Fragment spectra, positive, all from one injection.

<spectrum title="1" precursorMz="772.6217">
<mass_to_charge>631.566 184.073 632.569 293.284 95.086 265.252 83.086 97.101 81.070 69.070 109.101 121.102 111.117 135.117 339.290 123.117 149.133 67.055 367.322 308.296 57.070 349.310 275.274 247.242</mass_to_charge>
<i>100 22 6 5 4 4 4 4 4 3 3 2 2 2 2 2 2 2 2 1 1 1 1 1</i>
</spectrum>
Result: Likely formula C44H86NO7P ([M+H]+, ion C44H87NO7P+). Class: Glycerophospholipids. This scan alone may not settle the call. (p = 0.80).
Peak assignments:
  m/z 95.086 C7H11+
  m/z 184.073 C5H15NO4P+
  m/z 265.252 C18H33O+
  m/z 293.284 C20H37O+
  m/z 631.566 C41H75O4+

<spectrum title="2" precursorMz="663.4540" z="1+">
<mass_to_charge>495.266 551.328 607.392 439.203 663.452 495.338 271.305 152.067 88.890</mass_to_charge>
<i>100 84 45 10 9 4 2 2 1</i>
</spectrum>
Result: [M+H]+ of C42H63O4P, probably Tris(2,4-di-tert-butylphenyl)phosphate, CC(C)(C)c1ccc(OP(=O)(Oc2ccc(C(C)(C)C)cc2C(C)(C)C)Oc2ccc(C(C)(C)C)cc2C(C)(C)C)c(C(C)(C)C)c1. Class: Organic phosphoric acids and derivatives. (p = 0.80).
Possible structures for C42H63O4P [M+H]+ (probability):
  Tris(2,4-di-tert-butylphenyl)phosphate, CC(C)(C)c1ccc(OP(=O)(Oc2ccc(C(C)(C)C)cc2C(C)(C)C)Oc2ccc(C(C)(C)C)cc2C(C)(C)C)c(C(C)(C)C)c1, p=80%
  tris(3,5-ditert-butylphenyl) phosphate, CC(C)(C)c1cc(OP(=O)(Oc2cc(C(C)(C)C)cc(C(C)(C)C)c2)Oc2cc(C(C)(C)C)cc(C(C)(C)C)c2)cc(C(C)(C)C)c1, p=4%
  other, p=16%
Peak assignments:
  m/z 439.203 C26H32O4P+
  m/z 495.266 C30H40O4P+
  m/z 551.328 C34H48O4P+
  m/z 607.392 C38H56O4P+
  m/z 663.452 precursor

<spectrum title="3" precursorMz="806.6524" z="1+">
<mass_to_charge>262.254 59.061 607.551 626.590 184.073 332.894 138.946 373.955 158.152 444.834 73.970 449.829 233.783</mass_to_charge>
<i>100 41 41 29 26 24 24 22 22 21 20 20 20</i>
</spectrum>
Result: Probably HexCer 42:3;O3, C48H89NO9, as [M+H-H2O]+.

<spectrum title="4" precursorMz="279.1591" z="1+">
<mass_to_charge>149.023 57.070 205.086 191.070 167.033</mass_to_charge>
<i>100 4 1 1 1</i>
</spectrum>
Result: Likely formula C16H22O4 ([M+H]+, ion C16H23O4+). Class: Benzene and substituted derivatives. (p = 0.80).
Possible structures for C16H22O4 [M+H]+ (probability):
  Dibutyl phthalate, CCCCOC(=O)c1ccccc1C(=O)OCCCC, p=47%
  Octyl hydrogen phthalate, CCCCCCCCOC(=O)c1ccccc1C(=O)O, p=10%
  Diisobutyl phthalate, CC(C)COC(=O)c1ccccc1C(=O)OCC(C)C, p=7%
  Butyl isobutyl phthalate, CCCCOC(=O)c1ccccc1C(=O)OCC(C)C, p=5%
  other, p=31%
Peak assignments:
  m/z 149.023 C8H5O3+

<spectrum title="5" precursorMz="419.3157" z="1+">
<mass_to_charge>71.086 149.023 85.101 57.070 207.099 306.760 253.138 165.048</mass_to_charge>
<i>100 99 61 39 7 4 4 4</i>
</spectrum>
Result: Candidate ion formulas, none certain: C26H43O4+ (79% of fragment height). The first would be C26H42O4 as [M+H]+. If C26H43O4+: assigned ions: 149.023 C8H5O3+, 85.101 C6H13+, 71.086 C5H11+, 57.070 C4H9+. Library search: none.

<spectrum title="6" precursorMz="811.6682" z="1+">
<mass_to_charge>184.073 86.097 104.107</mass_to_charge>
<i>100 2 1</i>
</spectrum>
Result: Probably SM 42:3;O2, C47H91N2O6P, as [M+H]+. (p = 0.82).
Peak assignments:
  m/z 184.073 C5H15NO4P+

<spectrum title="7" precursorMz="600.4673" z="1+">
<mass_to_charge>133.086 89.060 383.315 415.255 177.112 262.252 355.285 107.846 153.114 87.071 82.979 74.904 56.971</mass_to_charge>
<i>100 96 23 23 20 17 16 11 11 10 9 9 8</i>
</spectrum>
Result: [M+NH4]+ of C30H62O10; probably Polidocanol, CCCCCCCCCCCCOCCOCCOCCOCCOCCOCCOCCOCCOCCO or a near isomer. Class: Organooxygen compounds. (p = 0.83).
Possible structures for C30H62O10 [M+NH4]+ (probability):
  Polidocanol, CCCCCCCCCCCCOCCOCCOCCOCCOCCOCCOCCOCCOCCO, p=83%
  other, p=17%
Peak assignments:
  m/z 89.060 C4H9O2+
  m/z 133.086 C6H13O3+
  m/z 177.112 C8H17O4+
  m/z 262.252 C18H32N+
  m/z 415.255 C18H39O10+

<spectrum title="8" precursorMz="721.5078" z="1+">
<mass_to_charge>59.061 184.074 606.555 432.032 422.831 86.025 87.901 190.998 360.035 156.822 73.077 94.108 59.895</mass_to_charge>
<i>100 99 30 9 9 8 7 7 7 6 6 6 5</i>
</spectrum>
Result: By mass alone: 73.077 C3H9N2+, 59.061 C2H7N2+. Formula: undetermined. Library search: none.

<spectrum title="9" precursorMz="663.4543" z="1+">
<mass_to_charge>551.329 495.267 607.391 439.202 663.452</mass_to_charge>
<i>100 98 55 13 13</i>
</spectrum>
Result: [M+H]+ of C42H63O4P, probably Tris(2,4-di-tert-butylphenyl)phosphate, CC(C)(C)c1ccc(OP(=O)(Oc2ccc(C(C)(C)C)cc2C(C)(C)C)Oc2ccc(C(C)(C)C)cc2C(C)(C)C)c(C(C)(C)C)c1. Class: Organic phosphoric acids and derivatives. (p = 0.80).
Possible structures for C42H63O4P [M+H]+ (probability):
  Tris(2,4-di-tert-butylphenyl)phosphate, CC(C)(C)c1ccc(OP(=O)(Oc2ccc(C(C)(C)C)cc2C(C)(C)C)Oc2ccc(C(C)(C)C)cc2C(C)(C)C)c(C(C)(C)C)c1, p=80%
  tris(3,5-ditert-butylphenyl) phosphate, CC(C)(C)c1cc(OP(=O)(Oc2cc(C(C)(C)C)cc(C(C)(C)C)c2)Oc2cc(C(C)(C)C)cc(C(C)(C)C)c2)cc(C(C)(C)C)c1, p=4%
  other, p=16%
Peak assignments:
  m/z 439.202 C26H32O4P+
  m/z 495.267 C30H40O4P+
  m/z 551.329 C34H48O4P+
  m/z 607.391 C38H56O4P+
  m/z 663.452 precursor

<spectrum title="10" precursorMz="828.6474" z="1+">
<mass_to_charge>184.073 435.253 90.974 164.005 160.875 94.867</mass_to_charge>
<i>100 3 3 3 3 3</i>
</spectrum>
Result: Tentative composition C47H91NO8P+. Class: Glycerophospholipids. (p = 0.87).
Peak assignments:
  m/z 184.073 C5H15NO4P+

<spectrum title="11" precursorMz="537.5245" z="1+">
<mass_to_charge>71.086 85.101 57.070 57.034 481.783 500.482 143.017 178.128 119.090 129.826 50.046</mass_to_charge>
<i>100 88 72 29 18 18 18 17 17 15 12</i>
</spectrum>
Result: Candidate ion formulas, none certain: C35H69O3+ (54% of fragment height). The first would be C35H68O3 as [M+H]+. If C35H69O3+: main product ions: 85.101 C6H13+, 71.086 C5H11+, 57.070 C4H9+, 57.034 C3H5O+. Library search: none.

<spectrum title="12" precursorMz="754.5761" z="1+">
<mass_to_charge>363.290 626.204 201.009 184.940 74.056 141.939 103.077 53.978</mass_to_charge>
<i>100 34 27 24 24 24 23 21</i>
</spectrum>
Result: Tentative composition C43H81NO7P+. Some main peaks are unassigned, so the spectrum may be mixed.

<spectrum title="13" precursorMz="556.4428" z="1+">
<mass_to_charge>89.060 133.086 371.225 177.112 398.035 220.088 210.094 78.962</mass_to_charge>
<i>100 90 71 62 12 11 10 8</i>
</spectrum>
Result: [M+NH4]+ of C28H58O9; probably Octaethylene glycol monododecyl ether, CCCCCCCCCCCCOCCOCCOCCOCCOCCOCCOCCOCCO or a near isomer. Class: Organooxygen compounds. (p = 0.75).
Possible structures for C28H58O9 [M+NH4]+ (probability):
  Octaethylene glycol monododecyl ether, CCCCCCCCCCCCOCCOCCOCCOCCOCCOCCOCCOCCO, p=75%
  other, p=25%
Peak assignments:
  m/z 89.060 C4H9O2+
  m/z 133.086 C6H13O3+
  m/z 177.112 C8H17O4+

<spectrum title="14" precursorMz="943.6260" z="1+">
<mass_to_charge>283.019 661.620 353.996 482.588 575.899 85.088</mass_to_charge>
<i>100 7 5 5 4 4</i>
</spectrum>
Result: Probably PI 40:1, C49H93O13P, as [M+Na]+. (p = 0.80).
Peak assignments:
  m/z 283.019 C6H13NaO9P+

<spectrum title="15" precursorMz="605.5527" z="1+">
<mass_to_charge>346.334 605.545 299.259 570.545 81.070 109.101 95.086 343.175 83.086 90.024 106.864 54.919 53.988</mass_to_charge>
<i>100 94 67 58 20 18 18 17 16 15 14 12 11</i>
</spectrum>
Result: By mass alone: 109.101 C8H13+, 95.086 C7H11+, 83.086 C6H11+, 81.070 C6H9+. Formula: undetermined. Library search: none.

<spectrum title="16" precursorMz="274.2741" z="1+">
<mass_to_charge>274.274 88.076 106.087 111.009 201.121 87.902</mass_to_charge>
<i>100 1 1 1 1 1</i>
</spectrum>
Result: The ion is C16H36NO2+.

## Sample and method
Organism or sample type: Homo sapiens
Instrument: Thermo Q Exactive Orbitrap
Genotype: THEM6 knockout 1 (CRISPR)
Extract: butanol-methanol 1:1
Strain: 22Rv1
Material: prostate cancer cells
Sample metadata: condition: 22rv1_T6_KO1; chromatography: Reversed phase; Acquity CSH C18 (100 x 2.1mm, 1.7um)
Title: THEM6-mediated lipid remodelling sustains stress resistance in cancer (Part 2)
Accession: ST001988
